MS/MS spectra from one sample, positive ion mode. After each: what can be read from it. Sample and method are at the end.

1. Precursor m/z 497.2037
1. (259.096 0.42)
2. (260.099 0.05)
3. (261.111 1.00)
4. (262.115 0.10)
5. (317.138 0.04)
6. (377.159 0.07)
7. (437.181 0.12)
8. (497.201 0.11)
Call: C22H34NaO11+; most likely C22H34O11 as [M+Na]+. No structure assigned. A better scan would help confirm this. Estimated probability 0.85. Eluted at 4.8 min.

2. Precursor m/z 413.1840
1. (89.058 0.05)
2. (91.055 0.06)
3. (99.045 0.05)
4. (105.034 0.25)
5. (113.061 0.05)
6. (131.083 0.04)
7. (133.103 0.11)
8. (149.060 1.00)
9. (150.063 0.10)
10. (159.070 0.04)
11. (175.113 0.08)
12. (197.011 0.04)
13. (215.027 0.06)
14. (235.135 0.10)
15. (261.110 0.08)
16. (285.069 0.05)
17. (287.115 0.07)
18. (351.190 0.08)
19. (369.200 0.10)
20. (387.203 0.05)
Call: Assigned ions: 235.135 C14H19O3+, 149.060 C9H9O2+, 133.103 C10H13+, 105.034 C7H5O+. Ion formula probably C20H29O9+. Estimated probability 0.66. Eluted at 4.8 min.

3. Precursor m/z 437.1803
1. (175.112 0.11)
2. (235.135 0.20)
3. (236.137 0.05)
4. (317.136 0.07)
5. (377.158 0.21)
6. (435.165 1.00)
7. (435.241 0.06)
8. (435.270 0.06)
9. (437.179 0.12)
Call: C20H30NaO9+; most likely C20H30O9 as [M+Na]+. No structure assigned. Eluted at 4.8 min.

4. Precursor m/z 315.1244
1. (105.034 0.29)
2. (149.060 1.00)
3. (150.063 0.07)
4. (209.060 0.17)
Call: [M+H]+ of C18H18O5; probably Diethylene glycol dibenzoate, O=C(OCCOCCOC(=O)c1ccccc1)c1ccccc1 or a near isomer. Estimated probability 0.88. Eluted at 4.8 min.
Possible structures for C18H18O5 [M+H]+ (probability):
- Diethylene glycol dibenzoate, O=C(OCCOCCOC(=O)c1ccccc1)c1ccccc1, p=0.48
- none of these, p=0.52

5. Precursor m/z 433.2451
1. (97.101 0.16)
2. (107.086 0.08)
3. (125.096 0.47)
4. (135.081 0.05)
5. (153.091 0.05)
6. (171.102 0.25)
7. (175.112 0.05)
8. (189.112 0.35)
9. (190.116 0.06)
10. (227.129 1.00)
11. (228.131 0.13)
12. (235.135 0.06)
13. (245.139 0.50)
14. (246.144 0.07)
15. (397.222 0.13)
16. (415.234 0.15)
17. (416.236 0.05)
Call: Probably not a sample metabolite as such: magnesium adduct ion, MgC18H39N3O5S+. Estimated probability 0.54. Eluted at 4.9 min.

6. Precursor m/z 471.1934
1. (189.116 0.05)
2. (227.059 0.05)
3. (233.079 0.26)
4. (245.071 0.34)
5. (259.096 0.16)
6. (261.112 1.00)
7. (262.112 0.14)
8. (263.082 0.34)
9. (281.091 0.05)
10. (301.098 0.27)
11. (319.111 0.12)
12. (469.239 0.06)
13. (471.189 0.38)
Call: C24H32NaO8+; most likely C24H32O8 as [M+Na]+. No structure assigned. A better scan would help confirm this. Estimated probability 0.72. Eluted at 4.9 min.

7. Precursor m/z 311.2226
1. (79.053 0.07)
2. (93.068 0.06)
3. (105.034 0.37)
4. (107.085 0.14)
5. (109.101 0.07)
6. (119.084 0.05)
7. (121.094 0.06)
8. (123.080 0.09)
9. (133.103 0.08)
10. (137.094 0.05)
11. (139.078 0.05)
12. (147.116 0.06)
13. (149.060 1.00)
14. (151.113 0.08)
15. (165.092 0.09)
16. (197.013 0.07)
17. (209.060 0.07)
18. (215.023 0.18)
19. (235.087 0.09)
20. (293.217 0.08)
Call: Assigned ions: 149.060 C9H9O2+, 107.085 C8H11+, 105.034 C7H5O+. C18H31O4+; most likely C18H30O4 as [M+H]+. No structure assigned. Estimated probability 0.76. Eluted at 4.9 min.

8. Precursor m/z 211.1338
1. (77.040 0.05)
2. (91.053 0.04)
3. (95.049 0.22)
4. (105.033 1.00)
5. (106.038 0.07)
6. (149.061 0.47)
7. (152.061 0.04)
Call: Ion formula probably C12H19O3+. A better scan would help confirm this. Estimated probability 0.81. Eluted at 5.0 min.

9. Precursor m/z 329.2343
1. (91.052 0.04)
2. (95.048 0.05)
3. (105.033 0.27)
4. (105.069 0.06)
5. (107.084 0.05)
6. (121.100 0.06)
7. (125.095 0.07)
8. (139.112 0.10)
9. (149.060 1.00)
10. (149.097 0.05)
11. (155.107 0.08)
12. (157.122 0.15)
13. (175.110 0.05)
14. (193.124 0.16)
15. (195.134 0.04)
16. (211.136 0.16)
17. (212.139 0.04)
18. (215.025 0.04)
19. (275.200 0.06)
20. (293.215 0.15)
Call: A weak lead: FA 18:2;O3, C18H32O5, [M+H]+. Estimated probability 0.57. Eluted at 5.0 min.

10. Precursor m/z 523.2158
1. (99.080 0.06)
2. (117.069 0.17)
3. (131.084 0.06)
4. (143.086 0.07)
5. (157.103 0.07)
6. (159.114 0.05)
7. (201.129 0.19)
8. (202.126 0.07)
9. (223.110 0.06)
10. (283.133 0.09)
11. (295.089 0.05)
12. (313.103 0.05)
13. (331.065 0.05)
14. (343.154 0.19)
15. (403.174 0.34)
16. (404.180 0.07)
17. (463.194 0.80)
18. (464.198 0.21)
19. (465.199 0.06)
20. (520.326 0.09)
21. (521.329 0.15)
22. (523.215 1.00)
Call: Ion formula probably C24H36NaO11+. A better scan would help confirm this. Estimated probability 0.79. Eluted at 5.0 min.

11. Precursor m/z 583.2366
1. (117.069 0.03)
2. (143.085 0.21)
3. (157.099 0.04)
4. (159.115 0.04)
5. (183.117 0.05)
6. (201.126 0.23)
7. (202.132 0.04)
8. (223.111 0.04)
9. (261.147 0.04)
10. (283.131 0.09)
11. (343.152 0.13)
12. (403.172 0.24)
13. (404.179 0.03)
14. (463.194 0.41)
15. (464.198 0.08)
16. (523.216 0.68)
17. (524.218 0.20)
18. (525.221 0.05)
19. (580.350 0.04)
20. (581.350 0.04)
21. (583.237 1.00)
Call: Fragments: 403.172 C20H28NaO7+, 143.085 C11H11+. Ion formula probably C26H40NaO13+. Estimated probability 0.58. Eluted at 5.0 min.

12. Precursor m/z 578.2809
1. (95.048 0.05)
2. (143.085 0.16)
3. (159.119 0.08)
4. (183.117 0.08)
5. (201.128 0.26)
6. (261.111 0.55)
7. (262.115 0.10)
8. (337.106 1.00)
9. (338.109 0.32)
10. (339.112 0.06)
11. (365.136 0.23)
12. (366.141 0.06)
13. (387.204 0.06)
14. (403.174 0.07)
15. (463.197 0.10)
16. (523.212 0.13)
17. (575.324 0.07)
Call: Composition C26H44NO13+; not identified further. A better scan would help confirm this. Eluted at 5.0 min.

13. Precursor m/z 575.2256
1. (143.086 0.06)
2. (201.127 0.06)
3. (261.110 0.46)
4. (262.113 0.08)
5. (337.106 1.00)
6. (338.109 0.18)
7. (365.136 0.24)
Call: Ion formula probably C31H36NaO9+. Estimated probability 0.60. Eluted at 5.1 min.

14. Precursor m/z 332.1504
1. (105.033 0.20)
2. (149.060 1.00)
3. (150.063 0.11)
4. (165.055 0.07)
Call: Likely Diethylene glycol dibenzoate, O=C(OCCOCCOC(=O)c1ccccc1)c1ccccc1 (C18H18O5, [M+NH4]+). A better scan would help confirm this. Estimated probability 0.83. Eluted at 5.1 min.
Possible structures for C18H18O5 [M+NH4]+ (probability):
- Diethylene glycol dibenzoate, O=C(OCCOCCOC(=O)c1ccccc1)c1ccccc1, p=0.83
- none of these, p=0.17

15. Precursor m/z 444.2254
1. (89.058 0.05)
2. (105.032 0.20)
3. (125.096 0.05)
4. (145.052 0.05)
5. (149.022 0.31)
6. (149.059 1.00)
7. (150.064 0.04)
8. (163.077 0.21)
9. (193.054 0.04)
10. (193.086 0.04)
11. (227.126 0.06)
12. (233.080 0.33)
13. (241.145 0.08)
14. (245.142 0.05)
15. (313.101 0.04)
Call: C21H34NO9+; most likely C21H30O9 as [M+NH4]+. No structure assigned. A better scan would help confirm this. Estimated probability 0.73. Eluted at 5.1 min.

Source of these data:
Source: Homo sapiens
Mass spectrometer: maXis
Preparation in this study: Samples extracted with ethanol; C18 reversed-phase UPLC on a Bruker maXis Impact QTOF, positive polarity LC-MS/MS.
Material: skin swab
Clinical group: healthy late preterm infant
Method: C18 RP-UPLC maXis Impact positive mode
